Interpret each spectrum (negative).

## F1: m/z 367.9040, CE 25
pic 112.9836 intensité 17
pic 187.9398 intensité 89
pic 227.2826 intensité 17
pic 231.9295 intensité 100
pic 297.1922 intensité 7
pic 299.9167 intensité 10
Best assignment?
Reads as inorganic or metal-containing ion. (p = 0.80). Retention 19.7 min.

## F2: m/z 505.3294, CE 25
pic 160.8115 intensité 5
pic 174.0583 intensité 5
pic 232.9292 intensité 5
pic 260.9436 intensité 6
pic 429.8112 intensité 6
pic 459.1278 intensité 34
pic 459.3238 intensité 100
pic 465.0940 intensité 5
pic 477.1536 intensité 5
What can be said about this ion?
Ion formula probably C33H45O4-. A better scan would help confirm this. (p = 0.82). Retention 19.7 min.
Annotated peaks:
  459.3238 C32H43O2- loss of CH2O2

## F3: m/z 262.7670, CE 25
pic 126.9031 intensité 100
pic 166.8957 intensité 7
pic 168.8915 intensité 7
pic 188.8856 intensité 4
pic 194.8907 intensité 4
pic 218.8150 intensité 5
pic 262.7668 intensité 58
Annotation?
Reads as inorganic or metal-containing ion. (p = 0.80). Retention 19.7 min.

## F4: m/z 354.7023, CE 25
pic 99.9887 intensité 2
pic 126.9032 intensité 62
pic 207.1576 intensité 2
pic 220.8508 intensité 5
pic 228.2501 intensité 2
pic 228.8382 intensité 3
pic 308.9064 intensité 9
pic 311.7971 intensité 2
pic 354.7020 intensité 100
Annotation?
Reads as inorganic or metal-containing ion. (p = 0.80). Retention 19.7 min.

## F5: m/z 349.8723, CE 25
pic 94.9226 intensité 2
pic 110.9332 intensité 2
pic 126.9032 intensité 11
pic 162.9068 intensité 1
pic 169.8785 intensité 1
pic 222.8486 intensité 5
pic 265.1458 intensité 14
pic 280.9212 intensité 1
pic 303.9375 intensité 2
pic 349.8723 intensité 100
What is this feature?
Reads as inorganic or metal-containing ion. (p = 0.80). Retention 19.7 min.

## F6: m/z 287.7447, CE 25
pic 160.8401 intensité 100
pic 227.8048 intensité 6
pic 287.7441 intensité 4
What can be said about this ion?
Reads as inorganic or metal-containing ion. (p = 0.65). Retention 19.7 min.

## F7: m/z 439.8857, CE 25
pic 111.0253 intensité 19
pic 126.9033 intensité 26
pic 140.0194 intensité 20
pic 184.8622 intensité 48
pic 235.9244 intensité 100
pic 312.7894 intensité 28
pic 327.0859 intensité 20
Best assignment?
Reads as inorganic or metal-containing ion. (p = 0.80). Retention 19.7 min.

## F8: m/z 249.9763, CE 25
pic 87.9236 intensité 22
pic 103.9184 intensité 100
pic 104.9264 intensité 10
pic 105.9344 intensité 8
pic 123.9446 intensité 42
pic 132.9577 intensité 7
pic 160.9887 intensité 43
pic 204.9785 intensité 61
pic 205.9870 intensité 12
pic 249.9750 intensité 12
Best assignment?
Reads as inorganic or metal-containing ion. (p = 0.80). Retention 19.7 min.

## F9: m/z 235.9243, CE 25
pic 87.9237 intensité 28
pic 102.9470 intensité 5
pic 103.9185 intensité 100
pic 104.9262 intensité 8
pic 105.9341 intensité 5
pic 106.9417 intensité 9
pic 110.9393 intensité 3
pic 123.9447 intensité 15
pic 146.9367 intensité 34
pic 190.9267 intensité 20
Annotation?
Reads as inorganic or metal-containing ion. (p = 0.80). Retention 19.7 min.

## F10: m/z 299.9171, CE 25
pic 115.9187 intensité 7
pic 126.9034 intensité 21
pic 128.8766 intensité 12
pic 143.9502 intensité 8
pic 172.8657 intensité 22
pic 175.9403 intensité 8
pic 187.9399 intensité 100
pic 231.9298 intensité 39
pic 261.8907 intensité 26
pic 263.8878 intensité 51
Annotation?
Reads as inorganic or metal-containing ion. (p = 0.80). Retention 19.7 min.

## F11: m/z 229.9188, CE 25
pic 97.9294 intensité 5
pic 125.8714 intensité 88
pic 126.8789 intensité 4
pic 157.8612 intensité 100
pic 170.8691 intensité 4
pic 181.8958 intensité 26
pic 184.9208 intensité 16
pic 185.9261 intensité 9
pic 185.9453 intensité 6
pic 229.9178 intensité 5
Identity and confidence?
Reads as inorganic or metal-containing ion. (p = 0.80) The spectrum may be mixed. Retention 19.7 min.

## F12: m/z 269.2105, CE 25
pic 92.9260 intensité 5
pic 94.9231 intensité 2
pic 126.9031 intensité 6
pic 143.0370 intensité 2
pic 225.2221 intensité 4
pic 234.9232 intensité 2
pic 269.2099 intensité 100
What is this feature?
Ion formula probably C16H29O3-. A better scan would help confirm this. Retention 19.7 min.

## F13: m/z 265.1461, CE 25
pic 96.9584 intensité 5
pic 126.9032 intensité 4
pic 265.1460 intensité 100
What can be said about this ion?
Reads as inorganic or metal-containing ion. (p = 0.80). Retention 19.7 min.

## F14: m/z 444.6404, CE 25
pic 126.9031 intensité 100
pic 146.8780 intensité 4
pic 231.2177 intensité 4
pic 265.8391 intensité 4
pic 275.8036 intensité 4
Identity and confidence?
Reads as inorganic or metal-containing ion. (p = 0.65). Retention 19.7 min.

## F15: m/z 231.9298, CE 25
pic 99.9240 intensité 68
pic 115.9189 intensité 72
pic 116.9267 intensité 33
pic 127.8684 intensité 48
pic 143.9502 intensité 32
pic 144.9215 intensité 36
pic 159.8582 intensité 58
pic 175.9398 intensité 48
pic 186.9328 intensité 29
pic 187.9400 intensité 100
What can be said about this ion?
Reads as inorganic or metal-containing ion. (p = 0.80). Retention 19.8 min.

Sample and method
MS platform: Thermo Q Exactive Plus Orbitrap
Sample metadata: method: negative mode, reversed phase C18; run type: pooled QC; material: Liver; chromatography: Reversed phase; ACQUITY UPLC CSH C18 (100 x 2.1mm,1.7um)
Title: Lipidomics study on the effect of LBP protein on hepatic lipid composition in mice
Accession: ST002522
